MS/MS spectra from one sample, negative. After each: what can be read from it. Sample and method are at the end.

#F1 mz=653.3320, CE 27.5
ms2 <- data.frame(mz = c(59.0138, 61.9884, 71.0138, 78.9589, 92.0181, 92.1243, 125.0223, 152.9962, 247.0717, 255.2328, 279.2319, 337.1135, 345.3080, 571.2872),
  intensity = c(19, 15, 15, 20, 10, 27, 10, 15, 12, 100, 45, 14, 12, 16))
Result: Small ions: 71.0138 C3H3O2-, 59.0138 C2H3O2-. Formula: undetermined. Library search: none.

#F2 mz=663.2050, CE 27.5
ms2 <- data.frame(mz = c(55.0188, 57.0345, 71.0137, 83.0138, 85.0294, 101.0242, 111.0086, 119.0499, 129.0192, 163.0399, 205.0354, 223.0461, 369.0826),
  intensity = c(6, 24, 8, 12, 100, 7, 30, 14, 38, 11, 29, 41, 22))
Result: Small ions: 129.0192 C5H5O4-, 111.0086 C5H3O3-, 101.0242 C4H5O3-, 85.0294 C4H5O2-, 83.0138 C4H3O2-, 71.0137 C3H3O2-, 57.0345 C3H5O-, 55.0188 C3H3O-. Candidate ion formulas, none certain: C30H35N2O15- (100% of fragment height). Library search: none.

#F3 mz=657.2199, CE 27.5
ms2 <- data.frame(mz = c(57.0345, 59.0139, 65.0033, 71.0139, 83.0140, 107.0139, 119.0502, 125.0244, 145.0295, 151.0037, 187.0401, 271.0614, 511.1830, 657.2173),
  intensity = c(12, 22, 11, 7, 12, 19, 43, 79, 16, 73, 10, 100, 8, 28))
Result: Main product ions: 271.0614 C15H11O5-, 125.0244 C6H5O3-. Best ion formula, uncertain: C33H37O14-.

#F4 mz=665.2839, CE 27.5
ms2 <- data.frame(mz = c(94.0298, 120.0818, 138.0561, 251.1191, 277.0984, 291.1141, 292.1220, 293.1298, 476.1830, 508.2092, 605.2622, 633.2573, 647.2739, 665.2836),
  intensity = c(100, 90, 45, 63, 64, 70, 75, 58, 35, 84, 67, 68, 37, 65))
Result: Precursor loses H2O to 647.2739, CH4O to 633.2573, C2H4O2 to 605.2622. Small ions: 138.0561 C7H8NO2-, 120.0818 C8H10N-, 94.0298 C5H4NO-. Candidate ion formulas, none certain: C34H41N4O10- (100% of fragment height). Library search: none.

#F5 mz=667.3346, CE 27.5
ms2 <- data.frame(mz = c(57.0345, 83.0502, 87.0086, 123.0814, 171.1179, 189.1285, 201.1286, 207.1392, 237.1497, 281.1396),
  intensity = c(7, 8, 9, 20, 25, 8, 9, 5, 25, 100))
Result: Small ions: 171.1179 C13H15-, 123.0814 C8H11O-, 87.0086 C3H3O3-, 83.0502 C5H7O-, 57.0345 C3H5O-. Candidate ion formulas, none certain: C34H51O13- (100% of fragment height). If right, neutral C34H52O13, [M-H]-. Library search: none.

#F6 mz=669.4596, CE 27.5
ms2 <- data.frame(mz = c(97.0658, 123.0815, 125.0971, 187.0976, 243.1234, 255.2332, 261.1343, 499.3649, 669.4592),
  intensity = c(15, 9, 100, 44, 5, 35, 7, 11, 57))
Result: Best ion formula, uncertain: C37H65O10-.

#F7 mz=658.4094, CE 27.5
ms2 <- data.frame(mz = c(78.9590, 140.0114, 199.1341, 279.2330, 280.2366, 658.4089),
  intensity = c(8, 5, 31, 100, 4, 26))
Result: Likely formula C34H62NO9P ([M-H]-, ion C34H61NO9P-).

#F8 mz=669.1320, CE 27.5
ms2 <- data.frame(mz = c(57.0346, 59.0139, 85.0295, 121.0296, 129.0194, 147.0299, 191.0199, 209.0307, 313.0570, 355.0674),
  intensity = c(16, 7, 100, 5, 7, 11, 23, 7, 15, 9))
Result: Small ions: 147.0299 C5H7O5-, 129.0194 C5H5O4-, 85.0295 C4H5O2-, 59.0139 C2H3O2-, 57.0346 C3H5O-. Candidate ion formulas, none certain: C28H29O19- (100% of fragment height). If right, neutral C28H30O19, [M-H]-. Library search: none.

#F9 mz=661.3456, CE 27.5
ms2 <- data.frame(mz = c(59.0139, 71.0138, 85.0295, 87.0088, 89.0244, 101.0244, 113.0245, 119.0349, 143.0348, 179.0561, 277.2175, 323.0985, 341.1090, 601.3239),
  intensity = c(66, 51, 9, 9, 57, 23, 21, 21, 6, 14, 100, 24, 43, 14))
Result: Precursor loses C2H4O2 to 601.3239. Fragments: 277.2175 C18H29O2-, 89.0244 C3H5O3-, 59.0139 C2H3O2-. Likely formula C30H50O12 ([M+CH3COO]-, ion C32H53O14-).
Possible structures for C30H50O12 [M+CH3COO]- (probability): CCC=CCC=CCC=CCCCCCCCC(=O)OCC1OC(OC2(CO)OC(CO)C(O)C2O)C(O)C(O)C1O (0.20); CCC=CCC=CCC=CCCCCCCCC(=O)OCC1OC(OC2OC(CO)C(O)C(O)C2O)C(O)C(O)C1O (in silico) (0.04); CCC=CCC=CCC=CCCCCCCCC(=O)OCC1(OC2OC(CO)C(O)C(O)C2O)OC(CO)C(O)C1O (0.03); none of these (0.73)

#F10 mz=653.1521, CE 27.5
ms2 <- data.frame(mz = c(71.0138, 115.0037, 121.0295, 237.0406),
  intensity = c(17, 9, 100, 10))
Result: Best ion formula, uncertain: C32H29O15-.

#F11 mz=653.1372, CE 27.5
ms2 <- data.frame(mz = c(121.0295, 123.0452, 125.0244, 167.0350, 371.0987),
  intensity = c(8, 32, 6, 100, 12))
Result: Candidate ion formulas, none certain: C28H29O18- (97% of fragment height). If right, neutral C28H30O18, [M-H]-. Under C28H29O18-: assigned ions: 371.0987 C16H19O10-, 167.0350 C8H7O4-, 123.0452 C7H7O2-. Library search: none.

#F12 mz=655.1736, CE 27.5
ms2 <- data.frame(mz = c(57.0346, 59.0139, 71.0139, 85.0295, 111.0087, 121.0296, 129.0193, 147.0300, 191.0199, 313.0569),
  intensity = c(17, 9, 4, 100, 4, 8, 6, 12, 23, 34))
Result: Main product ions: 313.0569 C13H13O9-, 191.0199 C6H7O7-, 147.0300 C5H7O5-, 85.0295 C4H5O2-, 59.0139 C2H3O2-, 57.0346 C3H5O-. Likely formula C25H36O20 ([M-H]-, ion C25H35O20-).

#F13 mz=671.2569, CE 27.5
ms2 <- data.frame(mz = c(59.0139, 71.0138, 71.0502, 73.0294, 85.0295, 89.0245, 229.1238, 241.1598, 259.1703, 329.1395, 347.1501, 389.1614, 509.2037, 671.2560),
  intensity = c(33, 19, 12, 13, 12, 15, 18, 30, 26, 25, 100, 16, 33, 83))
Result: Precursor loses C6H10O5 to 509.2037, C12H20O10 to 347.1501. Main product ions: 347.1501 C19H23O6-, 59.0139 C2H3O2-. Best ion formula, uncertain: C31H43O16-.

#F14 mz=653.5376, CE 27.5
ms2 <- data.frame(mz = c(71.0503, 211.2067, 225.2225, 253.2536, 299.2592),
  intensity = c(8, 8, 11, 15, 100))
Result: Fragment formulas: 299.2592 C18H35O3-, 253.2536 C17H33O-, 225.2225 C15H29O-, 71.0503 C4H7O-. Best ion formula, uncertain: C39H73O7-.

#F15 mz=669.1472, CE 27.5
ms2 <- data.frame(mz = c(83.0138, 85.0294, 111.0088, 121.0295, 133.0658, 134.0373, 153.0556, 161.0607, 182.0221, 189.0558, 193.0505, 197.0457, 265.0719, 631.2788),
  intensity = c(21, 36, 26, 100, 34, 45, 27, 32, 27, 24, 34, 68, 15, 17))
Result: Candidate ion formulas, none certain: C32H29O16- (93% of fragment height); C20H33N2O23- (96% of fragment height). If right, neutral C32H30O16, [M-H]-. Under C32H29O16-: peaks explained: 197.0457 C9H9O5-, 121.0295 C7H5O2-. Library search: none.

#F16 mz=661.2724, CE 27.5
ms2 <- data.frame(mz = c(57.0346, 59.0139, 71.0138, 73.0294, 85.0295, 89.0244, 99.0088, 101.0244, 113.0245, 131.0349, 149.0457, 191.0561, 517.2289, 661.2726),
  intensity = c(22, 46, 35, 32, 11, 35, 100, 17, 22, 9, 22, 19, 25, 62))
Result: Likely formula C30H46O16 ([M-H]-, ion C30H45O16-).

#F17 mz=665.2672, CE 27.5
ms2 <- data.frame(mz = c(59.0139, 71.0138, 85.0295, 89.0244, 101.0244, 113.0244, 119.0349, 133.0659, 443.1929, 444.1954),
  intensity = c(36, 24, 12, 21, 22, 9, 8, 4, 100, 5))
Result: Small ions: 119.0349 C4H7O4-, 113.0244 C5H5O3-, 101.0244 C4H5O3-, 89.0244 C3H5O3-, 85.0295 C4H5O2-, 71.0138 C3H3O2-, 59.0139 C2H3O2-. Possible markers: 89.0244 (lactate). Candidate ion formulas, none certain: C29H45O17- (96% of fragment height); C30H41N4O13- (100% of fragment height). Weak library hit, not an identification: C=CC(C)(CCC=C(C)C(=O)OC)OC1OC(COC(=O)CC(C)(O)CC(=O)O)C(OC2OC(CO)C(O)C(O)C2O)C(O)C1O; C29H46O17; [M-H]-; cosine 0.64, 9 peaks.

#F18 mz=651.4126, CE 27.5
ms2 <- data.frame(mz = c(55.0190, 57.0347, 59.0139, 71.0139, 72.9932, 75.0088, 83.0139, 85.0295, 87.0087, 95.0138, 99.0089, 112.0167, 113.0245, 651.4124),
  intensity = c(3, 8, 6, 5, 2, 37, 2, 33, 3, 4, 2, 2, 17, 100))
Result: Likely formula C36H60O10 ([M-H]-, ion C36H59O10-).

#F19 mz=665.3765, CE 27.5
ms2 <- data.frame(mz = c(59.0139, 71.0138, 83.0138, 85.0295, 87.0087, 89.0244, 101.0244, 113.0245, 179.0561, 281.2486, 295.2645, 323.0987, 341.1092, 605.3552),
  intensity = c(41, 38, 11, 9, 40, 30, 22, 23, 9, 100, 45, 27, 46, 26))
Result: Precursor loses C2H4O2 to 605.3552. Best ion formula, uncertain: C32H57O14-.
Possible structures for C30H54O12 [M+CH3COO]- (probability): CCCCCCCCC=CCCCCCCCC(=O)OCC1OC(OC2(CO)OC(CO)C(O)C2O)C(O)C(O)C1O (0.07); CCCCCCCCC=CCCCCCCCC(=O)OCC1OC(OC2OC(CO)C(O)C(O)C2O)C(O)C(O)C1O (0.05); CCCCCCCCC=CCCCCCCCC(=O)OCC1OC(CO)(OC2OC(CO)C(O)C(O)C2O)C(O)C1O (0.03); CCCCCCCCC=CCCCCCCCC(=O)OCC1(OC2OC(CO)C(O)C(O)C2O)OC(CO)C(O)C1O (0.03); none of these (0.82)

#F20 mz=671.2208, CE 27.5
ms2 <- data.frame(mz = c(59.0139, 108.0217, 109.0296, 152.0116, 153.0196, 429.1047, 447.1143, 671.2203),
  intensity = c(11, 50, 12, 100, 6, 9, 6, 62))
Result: Small ions: 109.0296 C6H5O2-, 59.0139 C2H3O2-. Candidate ion formulas, none certain: C30H39O17- (100% of fragment height). If right, neutral C30H40O17, [M-H]-. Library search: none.

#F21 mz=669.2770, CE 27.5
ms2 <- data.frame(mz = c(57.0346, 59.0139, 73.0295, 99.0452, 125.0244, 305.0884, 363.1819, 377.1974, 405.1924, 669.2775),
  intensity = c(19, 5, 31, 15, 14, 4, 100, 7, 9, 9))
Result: Likely formula C32H46O15 ([M-H]-, ion C32H45O15-).

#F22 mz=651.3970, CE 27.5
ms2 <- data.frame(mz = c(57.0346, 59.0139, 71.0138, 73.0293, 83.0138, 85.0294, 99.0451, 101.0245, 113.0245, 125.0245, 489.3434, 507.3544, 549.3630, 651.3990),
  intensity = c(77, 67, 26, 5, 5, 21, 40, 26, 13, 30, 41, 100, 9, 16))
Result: Precursor loses C6H10O5 to 489.3434. Candidate ion formulas, none certain: C32H59O13- (92% of fragment height); C33H55N4O9- (92% of fragment height). Under C32H59O13-: fragment formulas: 507.3544 C26H51O9-, 489.3434 C26H49O8-, 59.0139 C2H3O2-, 57.0346 C3H5O-. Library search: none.

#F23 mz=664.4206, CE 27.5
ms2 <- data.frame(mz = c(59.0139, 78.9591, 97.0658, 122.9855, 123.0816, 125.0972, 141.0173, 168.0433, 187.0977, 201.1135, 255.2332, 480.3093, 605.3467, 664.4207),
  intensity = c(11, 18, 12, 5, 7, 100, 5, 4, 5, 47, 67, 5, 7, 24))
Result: Fragment formulas: 255.2332 C16H31O2-, 201.1135 C10H17O4-, 125.0972 C8H13O-, 78.9591 O3P-. A weak lead: PC 25:1;O2, C33H64NO10P, [M-H]-.

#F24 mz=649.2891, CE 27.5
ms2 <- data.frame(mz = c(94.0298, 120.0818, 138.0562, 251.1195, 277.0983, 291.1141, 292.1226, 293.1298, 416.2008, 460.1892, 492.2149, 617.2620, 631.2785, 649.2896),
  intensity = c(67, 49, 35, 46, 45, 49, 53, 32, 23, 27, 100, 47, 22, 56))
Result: Precursor loses H2O to 631.2785, CH4O to 617.2620. Small ions: 138.0562 C7H8NO2-, 120.0818 C8H10N-, 94.0298 C5H4NO-. Formula: undetermined. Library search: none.

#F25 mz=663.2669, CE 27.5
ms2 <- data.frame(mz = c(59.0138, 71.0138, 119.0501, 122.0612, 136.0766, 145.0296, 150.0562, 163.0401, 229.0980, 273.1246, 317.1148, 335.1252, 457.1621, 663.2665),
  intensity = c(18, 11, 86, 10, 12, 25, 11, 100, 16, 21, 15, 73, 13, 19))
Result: Small ions: 136.0766 C8H10NO-, 122.0612 C7H8NO-, 71.0138 C3H3O2-, 59.0138 C2H3O2-. Candidate ion formulas, none certain: C34H39N4O10- (93% of fragment height). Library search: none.

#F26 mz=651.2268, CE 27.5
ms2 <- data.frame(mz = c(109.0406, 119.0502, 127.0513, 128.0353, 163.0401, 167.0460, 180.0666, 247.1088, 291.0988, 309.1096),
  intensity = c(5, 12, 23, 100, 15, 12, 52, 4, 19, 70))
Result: Small ions: 128.0353 C5H6NO3-, 127.0513 C5H7N2O2-, 109.0406 C5H5N2O-. Candidate ion formulas, none certain: C26H39N2O17- (100% of fragment height). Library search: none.

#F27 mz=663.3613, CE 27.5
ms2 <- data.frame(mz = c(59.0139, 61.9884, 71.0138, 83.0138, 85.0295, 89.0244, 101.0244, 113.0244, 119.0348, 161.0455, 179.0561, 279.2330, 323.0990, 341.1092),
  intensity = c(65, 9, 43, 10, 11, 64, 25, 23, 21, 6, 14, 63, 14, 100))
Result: [M+CH3COO]- of C30H52O12; a weak lead is CCCCCC=CCC=CCCCCCCCC(=O)OCC1OC(OC2OC(CO)C(O)C(O)C2O)C(O)C(O)C1O or something close to it.
Possible structures for C30H52O12 [M+CH3COO]- (probability): CCCCCC=CCC=CCCCCCCCC(=O)OCC1OC(OC2(CO)OC(CO)C(O)C2O)C(O)C(O)C1O (0.20); CCCCCC=CCC=CCCCCCCCC(=O)OCC1OC(OC2OC(CO)C(O)C(O)C2O)C(O)C(O)C1O (0.08); CCCCCC=CCC=CCCCCCCCC(=O)OCC1OC(CO)(OC2OC(CO)C(O)C(O)C2O)C(O)C1O (0.05); CCCCCC=CCC=CCCCCCCCC(=O)OCC1(OC2OC(CO)C(O)C(O)C2O)OC(CO)C(O)C1O (0.04); none of these (0.63)

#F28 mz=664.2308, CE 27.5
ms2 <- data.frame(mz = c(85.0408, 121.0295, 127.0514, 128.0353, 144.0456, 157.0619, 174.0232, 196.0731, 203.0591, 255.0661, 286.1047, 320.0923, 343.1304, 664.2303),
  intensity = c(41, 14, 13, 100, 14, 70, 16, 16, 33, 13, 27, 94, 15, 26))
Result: Small ions: 157.0619 C6H9N2O3-, 128.0353 C5H6NO3-, 127.0514 C5H7N2O2-, 85.0408 C3H5N2O-. Formula: undetermined. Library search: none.

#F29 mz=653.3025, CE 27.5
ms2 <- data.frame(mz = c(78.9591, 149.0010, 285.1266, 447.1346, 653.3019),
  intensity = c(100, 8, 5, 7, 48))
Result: Best ion formula, uncertain: C33H51O9P2-.

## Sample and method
Source given for the study: Glycine max
Acquired on: Q Exactive
Dataset: Reference metabolome of Glycine max, several tissues, redundant spectra removed
